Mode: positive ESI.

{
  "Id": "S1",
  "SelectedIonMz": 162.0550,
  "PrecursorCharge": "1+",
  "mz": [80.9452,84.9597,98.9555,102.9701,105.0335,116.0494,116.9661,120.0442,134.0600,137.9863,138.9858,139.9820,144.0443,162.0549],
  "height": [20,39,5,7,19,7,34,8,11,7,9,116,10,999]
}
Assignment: Tentative composition C9H8NO2+. Possibly formed in the source. Observed at 2.3 min.

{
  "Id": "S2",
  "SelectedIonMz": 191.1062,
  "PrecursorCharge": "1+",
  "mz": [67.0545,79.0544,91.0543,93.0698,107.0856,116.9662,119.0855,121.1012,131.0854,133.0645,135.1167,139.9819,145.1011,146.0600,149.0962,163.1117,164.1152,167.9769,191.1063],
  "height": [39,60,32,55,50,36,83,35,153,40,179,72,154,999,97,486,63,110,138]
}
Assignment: Ion formula C12H15O2+; adduct and structure open. Observed at 2.2 min.

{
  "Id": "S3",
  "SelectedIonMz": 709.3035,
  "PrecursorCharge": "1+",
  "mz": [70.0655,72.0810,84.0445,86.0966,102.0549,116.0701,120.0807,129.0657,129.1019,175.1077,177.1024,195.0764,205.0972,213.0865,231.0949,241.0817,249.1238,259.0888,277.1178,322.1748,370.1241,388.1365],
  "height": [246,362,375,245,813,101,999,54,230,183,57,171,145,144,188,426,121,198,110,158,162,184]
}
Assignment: By mass alone: 129.0657 C5H9N2O2+, 120.0807 C8H10N+, 116.0701 C5H10NO2+, 102.0549 C4H8NO2+, 86.0966 C5H12N+, 84.0445 C4H6NO+, 72.0810 C4H10N+, 70.0655 C4H8N+. No formula scored well. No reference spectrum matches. Observed at 2.3 min.

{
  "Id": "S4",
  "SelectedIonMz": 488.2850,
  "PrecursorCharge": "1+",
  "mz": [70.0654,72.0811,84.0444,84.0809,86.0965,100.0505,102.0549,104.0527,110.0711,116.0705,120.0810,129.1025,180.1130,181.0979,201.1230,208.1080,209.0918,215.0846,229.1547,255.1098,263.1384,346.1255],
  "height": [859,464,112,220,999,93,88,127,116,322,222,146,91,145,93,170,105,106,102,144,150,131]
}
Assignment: By mass alone: 129.1025 C6H13N2O+, 120.0810 C8H10N+, 116.0705 C5H10NO2+, 110.0711 C5H8N3+, 102.0549 C4H8NO2+, 86.0965 C5H12N+, 84.0809 C5H10N+, 84.0444 C4H6NO+, 72.0811 C4H10N+, 70.0654 C4H8N+. No formula scored well. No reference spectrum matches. Observed at 2.3 min.

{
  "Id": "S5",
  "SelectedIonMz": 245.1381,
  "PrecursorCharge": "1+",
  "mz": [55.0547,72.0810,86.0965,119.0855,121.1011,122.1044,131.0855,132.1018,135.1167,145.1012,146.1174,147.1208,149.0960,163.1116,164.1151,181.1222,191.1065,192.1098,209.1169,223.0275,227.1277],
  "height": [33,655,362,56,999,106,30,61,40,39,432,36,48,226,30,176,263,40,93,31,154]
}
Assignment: Neutral losses: H2O to 227.1277, 3 H2O to 191.1065, CH2O2 + H2O to 181.1222. By mass alone: 121.1011 C9H13+, 86.0965 C5H12N+, 72.0810 C4H10N+. No formula scored well. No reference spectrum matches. Observed at 2.2 min.

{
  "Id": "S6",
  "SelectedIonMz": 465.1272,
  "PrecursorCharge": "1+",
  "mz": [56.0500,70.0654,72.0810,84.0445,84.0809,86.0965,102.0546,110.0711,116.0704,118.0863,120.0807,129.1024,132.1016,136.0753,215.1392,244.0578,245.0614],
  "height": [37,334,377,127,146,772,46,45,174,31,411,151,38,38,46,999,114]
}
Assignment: By mass alone: 129.1024 C6H13N2O+, 120.0807 C8H10N+, 116.0704 C5H10NO2+, 86.0965 C5H12N+, 84.0809 C5H10N+, 84.0445 C4H6NO+, 72.0810 C4H10N+, 70.0654 C4H8N+. No formula scored well. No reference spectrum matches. Observed at 2.3 min.

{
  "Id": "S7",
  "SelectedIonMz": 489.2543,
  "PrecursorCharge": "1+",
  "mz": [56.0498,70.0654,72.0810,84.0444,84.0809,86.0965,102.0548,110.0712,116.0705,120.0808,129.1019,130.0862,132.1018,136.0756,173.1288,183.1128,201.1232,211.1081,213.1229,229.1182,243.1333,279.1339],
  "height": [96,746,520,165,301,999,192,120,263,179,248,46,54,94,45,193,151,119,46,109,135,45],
  "ion": ["C3H6N+","C4H8N+","C4H10N+","C4H6NO+","C5H10N+","C5H12N+","C4H8NO2+","C5H8N3+","C5H10NO2+","C8H10N+","C6H13N2O+","C6H12NO2+","C6H14NO2+","C8H10NO+","C8H17N2O2+","C9H15N2O2+","C9H17N2O3+","C10H15N2O3+","C10H17N2O3+","C10H17N2O4+","C11H19N2O4+","C14H19N2O4+"]
}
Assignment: Ion C21H37N4O9+, likely [M+H]+ of C21H36N4O9; structure open. Class: Polypeptides. Observed at 2.1 min.

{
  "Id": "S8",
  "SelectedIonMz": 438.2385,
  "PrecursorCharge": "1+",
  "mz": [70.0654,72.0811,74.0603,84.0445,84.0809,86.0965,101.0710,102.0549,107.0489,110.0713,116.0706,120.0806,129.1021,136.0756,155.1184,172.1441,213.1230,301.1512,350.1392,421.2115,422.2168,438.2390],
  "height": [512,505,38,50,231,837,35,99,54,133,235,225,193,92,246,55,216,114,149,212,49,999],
  "ion": ["C4H8N+","C4H10N+","C3H8NO+","C4H6NO+","C5H10N+","C5H12N+","C4H9N2O+","C4H8NO2+","C7H7O+","C5H8N3+","C5H10NO2+","C8H10N+","C6H13N2O+","C8H10NO+","C8H15N2O+","C8H18N3O+","C10H17N2O3+","","C21H20NO4+ (C4H12N2 lost)","C25H29N2O4+ (NH3 lost)","","precursor"]
}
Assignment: [M+H]+ of C25H31N3O4; a weak lead is Lunarine, O=C1CCC23C=CC(=O)NCCCCNCCCNC(=O)C=Cc4ccc(c2c4)OC3C1 or something close to it. A better scan would help confirm this. Observed at 2.2 min.
Candidates for C25H31N3O4 [M+H]+, with the chance of each: Lunarine, O=C1CCC23C=CC(=O)NCCCCNCCCNC(=O)C=Cc4ccc(c2c4)OC3C1 (0.30); O=C1CCC23C=CC(=O)NCCCNCCCCNC(=O)C=Cc4ccc(c2c4)OC3C1 (0.09); other (0.61)

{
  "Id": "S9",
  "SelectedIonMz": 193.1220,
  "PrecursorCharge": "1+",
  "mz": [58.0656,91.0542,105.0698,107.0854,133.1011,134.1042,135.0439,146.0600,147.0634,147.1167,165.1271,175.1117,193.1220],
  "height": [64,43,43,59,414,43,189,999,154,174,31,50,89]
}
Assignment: Ion formula C12H17O2+; adduct and structure open. Much of the strong signal is not assigned to this ion. Observed at 2.2 min.

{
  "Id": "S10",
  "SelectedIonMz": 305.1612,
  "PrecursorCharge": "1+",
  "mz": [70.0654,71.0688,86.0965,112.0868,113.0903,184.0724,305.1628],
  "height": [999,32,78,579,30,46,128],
  "ion": ["C4H8N+","","C5H12N+","C5H10N3+ (C10H11NO3 lost)","","C7H10N3O3+ (C8H11N lost)","precursor"]
}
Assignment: Tentative composition C15H21N4O3+. Observed at 2.2 min.
Candidates for C15H20N4O3 [M+H]+, with the chance of each: COc1cc(C=CC(=O)NC2CCCN2C(=N)N)ccc1O (in silico) (0.13); other (0.87)

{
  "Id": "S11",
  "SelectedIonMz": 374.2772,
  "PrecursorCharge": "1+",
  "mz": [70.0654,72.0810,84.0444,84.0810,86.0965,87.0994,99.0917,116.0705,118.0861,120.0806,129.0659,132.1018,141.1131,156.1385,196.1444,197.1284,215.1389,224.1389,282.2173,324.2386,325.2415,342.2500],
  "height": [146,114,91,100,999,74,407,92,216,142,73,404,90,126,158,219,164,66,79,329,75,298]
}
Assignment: Neutral losses: CH4O to 342.2500. By mass alone: 156.1385 C9H18NO+, 141.1131 C6H13N4+, 129.0659 C5H9N2O2+, 120.0806 C8H10N+, 118.0861 C5H12NO2+, 116.0705 C5H10NO2+, 99.0917 C5H11N2+, 86.0965 C5H12N+, 84.0810 C5H10N+, 84.0444 C4H6NO+, 72.0810 C4H10N+, 70.0654 C4H8N+. No formula scored well. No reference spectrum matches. Observed at 2.2 min.

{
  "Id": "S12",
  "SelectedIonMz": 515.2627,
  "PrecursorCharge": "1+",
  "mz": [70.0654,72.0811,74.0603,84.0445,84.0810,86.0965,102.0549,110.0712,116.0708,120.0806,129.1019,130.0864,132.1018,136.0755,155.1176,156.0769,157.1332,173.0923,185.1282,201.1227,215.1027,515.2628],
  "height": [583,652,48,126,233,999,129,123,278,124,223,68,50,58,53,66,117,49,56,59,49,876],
  "ion": ["C4H8N+","C4H10N+","C3H8NO+","C4H6NO+","C5H10N+","C5H12N+","C4H8NO2+","C5H8N3+","C5H10NO2+","C8H10N+","C6H13N2O+","C6H12NO2+","C6H14NO2+","C8H10NO+","C8H15N2O+","C6H10N3O2+","C8H17N2O+","C7H13N2O3+","C9H17N2O2+","C9H17N2O3+","C9H15N2O4+","precursor"]
}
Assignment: Ion C28H36N4NaO4+, likely [M+Na]+ of C28H36N4O4; structure open. Another ion of the same compound would help confirm this. Observed at 2.2 min.

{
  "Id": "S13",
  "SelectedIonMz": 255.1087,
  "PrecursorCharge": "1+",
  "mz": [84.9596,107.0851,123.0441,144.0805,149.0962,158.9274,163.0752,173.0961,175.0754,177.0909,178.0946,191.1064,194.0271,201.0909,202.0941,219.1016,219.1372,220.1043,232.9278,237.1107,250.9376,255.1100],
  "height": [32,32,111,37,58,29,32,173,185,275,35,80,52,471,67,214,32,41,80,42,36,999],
  "ion": ["","C8H11+ (C5H5N2NaO2 lost)","C7H7O2+ (C6H9N2Na lost)","C10H10N+ (C3H6NNaO2 lost)","C10H13O+ (C3H3N2NaO lost)","","C10H11O2+ (C3H5N2Na lost)","C12H13O+ (CH3N2NaO lost)","C11H11O2+ (C2H5N2Na lost)","C11H13O2+ (C2H3N2Na lost)","","C12H15O2+ (CHN2Na lost)","","C13H13O2+ (H3N2Na lost)","","","","","","","","precursor"]
}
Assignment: Ion C13H16N2NaO2+, likely [M+Na]+ of C13H16N2O2; structure open. Another ion of the same compound would help confirm this. Observed at 2.3 min.

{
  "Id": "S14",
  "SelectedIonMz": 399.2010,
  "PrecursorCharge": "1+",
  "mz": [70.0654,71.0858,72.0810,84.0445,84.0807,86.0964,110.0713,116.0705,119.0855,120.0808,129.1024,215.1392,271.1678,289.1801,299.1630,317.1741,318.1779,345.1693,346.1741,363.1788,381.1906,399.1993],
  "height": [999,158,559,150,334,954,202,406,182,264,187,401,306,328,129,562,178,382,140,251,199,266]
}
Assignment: Neutral losses: H2O to 381.1906, 2 H2O to 363.1788, 3 H2O to 345.1693. By mass alone: 129.1024 C6H13N2O+, 120.0808 C8H10N+, 119.0855 C9H11+, 116.0705 C5H10NO2+, 86.0964 C5H12N+, 84.0807 C5H10N+, 84.0445 C4H6NO+, 72.0810 C4H10N+, 71.0858 C5H11+, 70.0654 C4H8N+. No formula scored well. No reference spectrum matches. Observed at 2.2 min.

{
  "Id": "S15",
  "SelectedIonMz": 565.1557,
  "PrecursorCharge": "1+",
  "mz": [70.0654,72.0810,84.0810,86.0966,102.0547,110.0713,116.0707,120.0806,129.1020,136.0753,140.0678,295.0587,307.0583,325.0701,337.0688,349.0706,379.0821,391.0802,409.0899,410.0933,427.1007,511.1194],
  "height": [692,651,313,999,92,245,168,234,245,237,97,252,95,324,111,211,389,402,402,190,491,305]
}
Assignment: By mass alone: 120.0806 C8H10N+, 116.0707 C5H10NO2+, 102.0547 C4H8NO2+, 86.0966 C5H12N+, 84.0810 C5H10N+, 72.0810 C4H10N+, 70.0654 C4H8N+. No formula scored well. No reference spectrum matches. Observed at 2.2 min.

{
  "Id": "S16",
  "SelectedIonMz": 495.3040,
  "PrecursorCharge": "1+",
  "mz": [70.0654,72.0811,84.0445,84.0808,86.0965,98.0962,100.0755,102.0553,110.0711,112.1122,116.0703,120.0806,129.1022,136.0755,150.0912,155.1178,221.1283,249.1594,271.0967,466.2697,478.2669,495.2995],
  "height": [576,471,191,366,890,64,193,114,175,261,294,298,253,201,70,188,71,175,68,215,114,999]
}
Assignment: By mass alone: 120.0806 C8H10N+, 116.0703 C5H10NO2+, 112.1122 C7H14N+, 110.0711 C5H8N3+, 102.0553 C4H8NO2+, 98.0962 C6H12N+, 86.0965 C5H12N+, 84.0808 C5H10N+, 84.0445 C4H6NO+, 72.0811 C4H10N+, 70.0654 C4H8N+. No formula scored well. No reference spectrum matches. Observed at 2.3 min.

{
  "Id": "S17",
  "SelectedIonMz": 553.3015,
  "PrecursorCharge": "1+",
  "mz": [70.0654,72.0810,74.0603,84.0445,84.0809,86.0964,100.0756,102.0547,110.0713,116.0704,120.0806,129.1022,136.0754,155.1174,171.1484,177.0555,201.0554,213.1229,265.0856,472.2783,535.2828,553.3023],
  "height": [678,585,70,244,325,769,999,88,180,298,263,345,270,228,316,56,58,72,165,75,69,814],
  "ion": ["C4H8N+","C4H10N+","C3H8NO+","C4H6NO+","C5H10N+","C5H12N+","C5H10NO+","C4H8NO2+","C5H8N3+","C5H10NO2+","C8H10N+","C6H13N2O+","C8H10NO+","C8H15N2O+","C9H19N2O+","C10H9O3+","C12H9O3+","C10H17N2O3+","C17H13O3+","C26H38N3O5+ (C4H3NO lost)","","precursor"]
}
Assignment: Tentative composition C30H41N4O6+. Another ion of the same compound would help confirm this. Observed at 2.2 min.

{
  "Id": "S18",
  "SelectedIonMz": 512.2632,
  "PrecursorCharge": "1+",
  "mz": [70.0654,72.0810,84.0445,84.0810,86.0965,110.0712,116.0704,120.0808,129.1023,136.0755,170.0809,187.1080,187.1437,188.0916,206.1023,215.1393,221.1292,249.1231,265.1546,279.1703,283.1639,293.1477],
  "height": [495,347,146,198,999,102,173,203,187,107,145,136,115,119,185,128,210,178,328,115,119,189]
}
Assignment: By mass alone: 129.1023 C6H13N2O+, 120.0808 C8H10N+, 116.0704 C5H10NO2+, 86.0965 C5H12N+, 84.0810 C5H10N+, 84.0445 C4H6NO+, 72.0810 C4H10N+, 70.0654 C4H8N+. No formula scored well. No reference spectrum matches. Observed at 2.3 min.

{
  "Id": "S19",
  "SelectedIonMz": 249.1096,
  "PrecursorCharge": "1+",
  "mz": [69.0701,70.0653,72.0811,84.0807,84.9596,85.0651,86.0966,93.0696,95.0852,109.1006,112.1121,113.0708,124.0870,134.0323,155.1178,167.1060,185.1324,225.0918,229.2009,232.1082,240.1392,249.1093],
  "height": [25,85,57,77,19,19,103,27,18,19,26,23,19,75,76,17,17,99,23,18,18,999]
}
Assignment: By mass alone: 113.0708 C5H9N2O+, 112.1121 C7H14N+, 109.1006 C8H13+, 95.0852 C7H11+, 93.0696 C7H9+, 86.0966 C5H12N+, 85.0651 C5H9O+, 84.0807 C5H10N+, 72.0811 C4H10N+, 70.0653 C4H8N+, 69.0701 C5H9+. No formula scored well. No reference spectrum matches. Observed at 2.1 min.

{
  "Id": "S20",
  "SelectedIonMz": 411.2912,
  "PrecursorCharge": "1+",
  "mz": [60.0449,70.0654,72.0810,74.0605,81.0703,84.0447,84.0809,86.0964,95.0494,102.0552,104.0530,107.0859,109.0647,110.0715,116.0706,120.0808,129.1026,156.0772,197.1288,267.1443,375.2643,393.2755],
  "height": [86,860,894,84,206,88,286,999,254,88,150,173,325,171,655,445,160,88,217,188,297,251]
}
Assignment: By mass alone: 129.1026 C6H13N2O+, 120.0808 C8H10N+, 116.0706 C5H10NO2+, 107.0859 C8H11+, 102.0552 C4H8NO2+, 95.0494 C6H7O+, 86.0964 C5H12N+, 84.0809 C5H10N+, 84.0447 C4H6NO+, 81.0703 C6H9+, 74.0605 C3H8NO+, 72.0810 C4H10N+, 70.0654 C4H8N+, 60.0449 C2H6NO+. No formula scored well. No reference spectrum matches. Observed at 2.2 min.

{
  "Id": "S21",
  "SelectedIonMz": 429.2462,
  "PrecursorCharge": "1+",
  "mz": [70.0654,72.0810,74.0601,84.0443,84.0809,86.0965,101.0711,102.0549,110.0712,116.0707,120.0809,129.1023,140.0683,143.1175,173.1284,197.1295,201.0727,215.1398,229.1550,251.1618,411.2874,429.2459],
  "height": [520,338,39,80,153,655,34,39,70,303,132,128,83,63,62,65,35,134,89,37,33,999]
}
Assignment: By mass alone: 129.1023 C6H13N2O+, 120.0809 C8H10N+, 116.0707 C5H10NO2+, 102.0549 C4H8NO2+, 101.0711 C4H9N2O+, 86.0965 C5H12N+, 84.0809 C5H10N+, 84.0443 C4H6NO+, 74.0601 C3H8NO+, 72.0810 C4H10N+, 70.0654 C4H8N+. Ranked ion formulas (unconfirmed): C18H33N6O6+ 0.14. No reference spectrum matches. Observed at 2.2 min.

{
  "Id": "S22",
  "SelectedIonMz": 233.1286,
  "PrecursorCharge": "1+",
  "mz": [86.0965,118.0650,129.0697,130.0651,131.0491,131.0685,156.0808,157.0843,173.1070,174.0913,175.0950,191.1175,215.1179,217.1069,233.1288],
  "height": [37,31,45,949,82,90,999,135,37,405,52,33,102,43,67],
  "ion": ["","","C10H9+ (C3H8N2O2 lost)","C9H8N+ (C4H9NO2 lost)","C9H7O+ (C4H10N2O lost)","","C11H10N+ (C2H7NO2 lost)","","","C11H12NO+ (C2H5NO lost)","","","C13H15N2O+ (H2O lost)","","precursor"]
}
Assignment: Tentatively N-acetyl-l-tryptophanol, CC(=O)NC(CO)Cc1c[nH]c2ccccc12 (C13H16N2O2, [M+H]+). Class: Indoles and derivatives. Observed at 2.3 min.
Candidates for C13H16N2O2 [M+H]+, with the chance of each: N-acetyl-l-tryptophanol, CC(=O)NC(CO)Cc1c[nH]c2ccccc12 (0.62); other (0.38)

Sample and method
Species: Mus musculus
MS platform: Q Exactive
Preparation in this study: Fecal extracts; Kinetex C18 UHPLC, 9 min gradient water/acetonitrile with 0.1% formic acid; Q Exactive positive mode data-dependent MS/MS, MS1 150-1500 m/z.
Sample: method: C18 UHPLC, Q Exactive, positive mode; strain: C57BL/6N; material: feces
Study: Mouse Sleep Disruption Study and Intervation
